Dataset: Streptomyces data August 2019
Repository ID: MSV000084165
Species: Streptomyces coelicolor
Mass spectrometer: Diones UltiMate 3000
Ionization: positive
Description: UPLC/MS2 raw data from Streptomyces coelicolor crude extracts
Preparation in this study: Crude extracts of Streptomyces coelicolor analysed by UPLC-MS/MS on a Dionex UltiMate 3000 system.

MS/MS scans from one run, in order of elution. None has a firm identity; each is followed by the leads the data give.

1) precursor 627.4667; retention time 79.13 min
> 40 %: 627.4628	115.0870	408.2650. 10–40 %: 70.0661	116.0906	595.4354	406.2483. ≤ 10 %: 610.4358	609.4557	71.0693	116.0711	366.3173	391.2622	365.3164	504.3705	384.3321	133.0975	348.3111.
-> Low-mass fragments fit 116.0711 C5H10NO2+, 115.0870 C5H11N2O+, 70.0661 C4H8N+.

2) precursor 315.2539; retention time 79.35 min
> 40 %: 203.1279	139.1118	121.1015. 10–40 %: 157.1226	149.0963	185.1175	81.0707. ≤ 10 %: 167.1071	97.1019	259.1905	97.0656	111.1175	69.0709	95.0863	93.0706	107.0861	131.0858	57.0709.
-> Likely Dibutyl sebacate, CCCCOC(=O)CCCCCCCCC(=O)OCCCC (C18H34O4, [M+H]+). Likely class: Fatty Acyls. Confidence 0.89.
Assigned peaks: 185.1175 = C10H17O3+ | 167.1071 = C10H15O2+ | 157.1226 = C9H17O2+ (*CCCCC(=O)OCCCC) | 149.0963 = C10H13O+ | 139.1118 = C9H15O+ | 131.0858 = C10H11+ | 121.1015 = C9H13+ | 111.1175 = C8H15+ | 107.0861 = C8H11+ | 97.1019 = C7H13+ | 97.0656 = C6H9O+ | 95.0863 = C7H11+ | 93.0706 = C7H9+ | 81.0707 = C6H9+ | 69.0709 = C5H9+
Candidates for C18H34O4 [M+H]+, with the chance of each: Dibutyl sebacate, CCCCOC(=O)CCCCCCCCC(=O)OCCCC: 89% | not listed: 11%

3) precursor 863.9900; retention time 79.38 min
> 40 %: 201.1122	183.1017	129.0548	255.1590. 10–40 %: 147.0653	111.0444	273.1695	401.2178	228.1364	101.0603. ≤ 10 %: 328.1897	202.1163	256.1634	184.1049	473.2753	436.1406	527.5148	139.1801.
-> Low-mass fragments fit 111.0444 C6H7O2+, 101.0603 C5H9O2+.

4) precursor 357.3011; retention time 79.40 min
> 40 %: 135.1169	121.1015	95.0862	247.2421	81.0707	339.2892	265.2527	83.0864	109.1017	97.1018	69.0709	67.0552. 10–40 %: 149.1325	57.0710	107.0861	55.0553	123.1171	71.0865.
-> Tentatively the lipid MG 18:1 (C21H40O4, [M+H]+). Confidence 0.51.
Assigned peaks: 149.1325 = C11H17+ | 135.1169 = C10H15+ | 123.1171 = C9H15+ | 121.1015 = C9H13+ | 109.1017 = C8H13+ | 107.0861 = C8H11+ | 97.1018 = C7H13+ | 95.0862 = C7H11+ | 83.0864 = C6H11+ | 81.0707 = C6H9+ | 71.0865 = C5H11+ | 69.0709 = C5H9+ | 67.0552 = C5H7+ | 57.0710 = C4H9+ | 55.0553 = C4H7+

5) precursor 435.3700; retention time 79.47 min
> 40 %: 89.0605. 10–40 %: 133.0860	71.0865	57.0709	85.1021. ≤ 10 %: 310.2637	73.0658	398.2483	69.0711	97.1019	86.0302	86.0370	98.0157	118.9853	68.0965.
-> [M+H]+ of C24H50O6; a weak lead is CCCCCCCCCCCCCCOCCOCCOCCOCCOCCO or something close to it. Likely class: Organooxygen compounds. Confidence 0.52.
Assigned peaks: 85.1021 = C6H13+ | 71.0865 = C5H11+ | 57.0709 = C4H9+
Candidates for C24H50O6 [M+H]+, with the chance of each: CCCCCCCCCCCCCCOCCOCCOCCOCCOCCO: 52% | not listed: 48%

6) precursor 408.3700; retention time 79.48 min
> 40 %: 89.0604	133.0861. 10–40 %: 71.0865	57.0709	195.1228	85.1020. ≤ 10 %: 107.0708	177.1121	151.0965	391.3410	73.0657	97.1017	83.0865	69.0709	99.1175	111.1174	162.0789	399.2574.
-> [M+NH4]+ of C22H46O5; a weak lead is 2-[2-[2-(2-tetradecoxyethoxy)ethoxy]ethoxy]ethanol, CCCCCCCCCCCCCCOCCOCCOCCOCCO or something close to it. Likely class: Organooxygen compounds. Confidence 0.69.
Assigned peaks: 151.0965 = C6H15O4+ | 107.0708 = C4H11O3+ | 85.1020 = C6H13+ | 71.0865 = C5H11+ | 57.0709 = C4H9+
Candidates for C22H46O5 [M+NH4]+, with the chance of each: 2-[2-[2-(2-tetradecoxyethoxy)ethoxy]ethoxy]ethanol, CCCCCCCCCCCCCCOCCOCCOCCOCCO: 69% | not listed: 31%

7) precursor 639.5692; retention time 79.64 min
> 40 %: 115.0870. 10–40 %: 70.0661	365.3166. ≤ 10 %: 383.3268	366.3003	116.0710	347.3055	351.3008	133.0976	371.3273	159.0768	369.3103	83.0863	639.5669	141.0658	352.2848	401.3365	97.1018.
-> Likely formula C38H74N2O5 ([M+H]+, ion C38H75N2O5+). Likely class: Carboxylic acids and derivatives. Confidence 0.96.
Assigned peaks: 639.5669 = C38H75N2O5+ (precursor) | 133.0976 = C5H13N2O2+ | 116.0710 = C5H10NO2+ | 115.0870 = C5H11N2O+ | 70.0661 = C4H8N+
Candidates for C38H74N2O5 [M+H]+, with the chance of each: CCCCCCCCCCCCCCCCC(=O)OC(CCCCCCCCCCCCC)CC(=O)NC(CCCN)C(=O)O (in silico): 8% | CCCCCCCCCCCCCCCCC(=O)OC(CCCCCCCC)CCCCCCC(=O)NC(CCCN)C(=O)O: 3% | CC(C)CCCCCCCCCCCCCC(=O)OC(CCCCCCCCCCC(C)C)CC(=O)NC(CCCN)C(=O)O (in silico): 3% | not listed: 86%

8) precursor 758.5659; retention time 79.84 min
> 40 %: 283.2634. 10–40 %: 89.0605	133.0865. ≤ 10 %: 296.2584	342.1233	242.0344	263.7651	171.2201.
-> Low-mass fragments fit 133.0865 C6H13O3+, 89.0605 C4H9O2+.

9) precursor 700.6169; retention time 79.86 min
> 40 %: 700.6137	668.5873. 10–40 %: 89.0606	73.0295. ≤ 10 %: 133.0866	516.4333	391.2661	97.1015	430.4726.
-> Low-mass fragments fit 133.0866 C6H13O3+, 89.0606 C4H9O2+, 73.0295 C3H5O2+.

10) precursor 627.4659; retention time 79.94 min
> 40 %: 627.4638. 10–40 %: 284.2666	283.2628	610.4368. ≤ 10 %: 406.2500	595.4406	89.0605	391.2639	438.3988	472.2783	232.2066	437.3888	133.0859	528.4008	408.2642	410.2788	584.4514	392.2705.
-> Mass differences fit CH4O to 595.4406. Low-mass fragments fit 89.0605 C4H9O2+.

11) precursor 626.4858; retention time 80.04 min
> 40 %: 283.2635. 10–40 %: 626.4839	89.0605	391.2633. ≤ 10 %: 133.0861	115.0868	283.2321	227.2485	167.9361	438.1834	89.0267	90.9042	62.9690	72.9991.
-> Composition C32H68NO10+; not identified further.

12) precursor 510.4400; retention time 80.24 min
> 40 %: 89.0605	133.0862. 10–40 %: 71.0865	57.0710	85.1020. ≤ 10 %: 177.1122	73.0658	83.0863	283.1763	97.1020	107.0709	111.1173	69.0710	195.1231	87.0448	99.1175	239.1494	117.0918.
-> [M+NH4]+ of C27H56O7; a weak lead is CCCCCCCCCCCCCCCOCCOCCOCCOCCOCCOCCO or something close to it. Likely class: Organooxygen compounds. Confidence 0.65.
Assigned peaks: 283.1763 = C12H27O7+ | 85.1020 = C6H13+ | 83.0863 = C6H11+ | 73.0658 = C4H9O+ | 71.0865 = C5H11+ | 57.0710 = C4H9+
Candidates for C27H56O7 [M+NH4]+, with the chance of each: CCCCCCCCCCCCCCCOCCOCCOCCOCCOCCOCCO: 65% | not listed: 35%

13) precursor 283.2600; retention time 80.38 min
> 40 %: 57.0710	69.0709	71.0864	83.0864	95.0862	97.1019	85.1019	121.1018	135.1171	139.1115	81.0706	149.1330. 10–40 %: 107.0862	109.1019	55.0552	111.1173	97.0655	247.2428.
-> Low-mass fragments fit 83.0864 C6H11+, 81.0706 C6H9+, 71.0864 C5H11+, 69.0709 C5H9+.

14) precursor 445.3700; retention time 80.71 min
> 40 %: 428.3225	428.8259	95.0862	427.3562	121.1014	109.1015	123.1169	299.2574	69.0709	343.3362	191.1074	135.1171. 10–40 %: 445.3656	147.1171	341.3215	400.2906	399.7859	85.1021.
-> Low-mass fragments fit 147.1171 C11H15+, 135.1171 C10H15+, 121.1014 C9H13+, 109.1015 C8H13+, 95.0862 C7H11+, 85.1021 C6H13+, 69.0709 C5H9+.

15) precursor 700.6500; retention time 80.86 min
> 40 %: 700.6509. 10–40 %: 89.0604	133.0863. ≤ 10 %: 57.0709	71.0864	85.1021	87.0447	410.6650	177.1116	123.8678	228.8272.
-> Low-mass fragments fit 89.0604 C4H9O2+, 87.0447 C4H7O2+, 85.1021 C6H13+, 71.0864 C5H11+, 57.0709 C4H9+.

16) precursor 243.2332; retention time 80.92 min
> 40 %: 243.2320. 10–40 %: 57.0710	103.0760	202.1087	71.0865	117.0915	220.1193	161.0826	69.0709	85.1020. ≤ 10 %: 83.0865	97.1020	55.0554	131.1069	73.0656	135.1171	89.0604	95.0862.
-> Likely formula C15H30O2 ([M+H]+, ion C15H31O2+). Likely class: Fatty Acyls. Confidence 0.94.
Assigned peaks: 243.2320 = C15H31O2+ (precursor) | 131.1069 = C7H15O2+ | 117.0915 = C6H13O2+ | 103.0760 = C5H11O2+ | 97.1020 = C7H13+ | 95.0862 = C7H11+ | 85.1020 = C6H13+ | 83.0865 = C6H11+ | 73.0656 = C4H9O+ | 71.0865 = C5H11+ | 69.0709 = C5H9+ | 57.0710 = C4H9+ | 55.0554 = C4H7+
Candidates for C15H30O2 [M+H]+, with the chance of each: Pentadecanoic acid, CCCCCCCCCCCCCCC(=O)O: 12% | Methyl tetradecanoate, CCCCCCCCCCCCCC(=O)OC: 4% | not listed: 84%

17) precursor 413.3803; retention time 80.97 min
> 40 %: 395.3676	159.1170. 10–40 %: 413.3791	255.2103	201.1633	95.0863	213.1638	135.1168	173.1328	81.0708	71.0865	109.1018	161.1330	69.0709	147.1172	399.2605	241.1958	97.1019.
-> Composition C29H49O+; not identified further. Likely class: Steroids and steroid derivatives. Confidence 0.99.
Assigned peaks: 413.3791 = C29H49O+ (precursor) | 241.1958 = C18H25+ | 173.1328 = C13H17+ | 161.1330 = C12H17+ | 159.1170 = C12H15+ | 147.1172 = C11H15+ | 135.1168 = C10H15+ | 109.1018 = C8H13+ | 97.1019 = C7H13+ | 95.0863 = C7H11+ | 81.0708 = C6H9+ | 71.0865 = C5H11+ | 69.0709 = C5H9+

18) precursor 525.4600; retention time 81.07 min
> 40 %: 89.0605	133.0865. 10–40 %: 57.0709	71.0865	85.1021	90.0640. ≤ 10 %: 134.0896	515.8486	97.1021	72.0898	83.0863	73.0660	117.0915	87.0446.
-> Low-mass fragments fit 133.0865 C6H13O3+, 97.1021 C7H13+, 89.0605 C4H9O2+, 85.1021 C6H13+, 71.0865 C5H11+.

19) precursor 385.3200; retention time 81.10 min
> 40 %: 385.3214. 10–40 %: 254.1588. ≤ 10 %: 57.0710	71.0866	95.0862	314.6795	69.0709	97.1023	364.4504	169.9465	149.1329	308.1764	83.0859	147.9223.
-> Low-mass fragments fit 149.1329 C11H17+, 97.1023 C7H13+, 95.0862 C7H11+, 83.0859 C6H11+, 71.0866 C5H11+, 69.0709 C5H9+.

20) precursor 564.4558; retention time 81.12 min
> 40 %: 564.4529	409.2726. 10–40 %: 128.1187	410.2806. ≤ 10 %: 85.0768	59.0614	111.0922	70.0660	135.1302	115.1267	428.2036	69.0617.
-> Low-mass fragments fit 128.1187 C6H14N3+, 111.0922 C6H11N2+, 85.0768 C4H9N2+.

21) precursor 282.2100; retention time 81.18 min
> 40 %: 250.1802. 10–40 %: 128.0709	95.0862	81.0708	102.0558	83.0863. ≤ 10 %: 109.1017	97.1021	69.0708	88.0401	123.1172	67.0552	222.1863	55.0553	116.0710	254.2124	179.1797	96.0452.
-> Low-mass fragments fit 81.0708 C6H9+, 69.0708 C5H9+, 67.0552 C5H7+.

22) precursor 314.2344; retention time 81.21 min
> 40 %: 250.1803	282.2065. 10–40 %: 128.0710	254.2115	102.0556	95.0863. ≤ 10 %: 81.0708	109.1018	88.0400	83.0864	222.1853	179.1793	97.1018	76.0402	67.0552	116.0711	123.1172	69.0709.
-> Tentative composition C17H32NO4+.

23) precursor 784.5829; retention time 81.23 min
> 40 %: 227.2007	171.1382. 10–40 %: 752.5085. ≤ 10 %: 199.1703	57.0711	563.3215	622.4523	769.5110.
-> Composition C40H82NO13+; not identified further.

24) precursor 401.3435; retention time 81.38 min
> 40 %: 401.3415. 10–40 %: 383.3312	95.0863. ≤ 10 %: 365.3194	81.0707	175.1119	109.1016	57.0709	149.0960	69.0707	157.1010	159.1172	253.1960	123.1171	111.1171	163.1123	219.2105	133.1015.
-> Composition C27H45O2+; not identified further. Likely class: Steroids and steroid derivatives. Confidence 1.00.
Assigned peaks: 401.3415 = C27H45O2+ (precursor) | 175.1119 = C12H15O+ | 163.1123 = C11H15O+ | 159.1172 = C12H15+ | 133.1015 = C10H13+ | 123.1171 = C9H15+ | 111.1171 = C8H15+ | 109.1016 = C8H13+ | 95.0863 = C7H11+ | 81.0707 = C6H9+ | 69.0707 = C5H9+ | 57.0709 = C4H9+

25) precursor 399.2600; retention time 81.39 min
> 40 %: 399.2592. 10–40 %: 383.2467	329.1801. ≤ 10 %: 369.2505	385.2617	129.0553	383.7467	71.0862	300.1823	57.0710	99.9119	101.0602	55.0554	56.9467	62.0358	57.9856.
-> Mass differences fit CH2O to 369.2505. Low-mass fragments fit 129.0553 C6H9O3+, 101.0602 C5H9O2+, 71.0862 C5H11+.
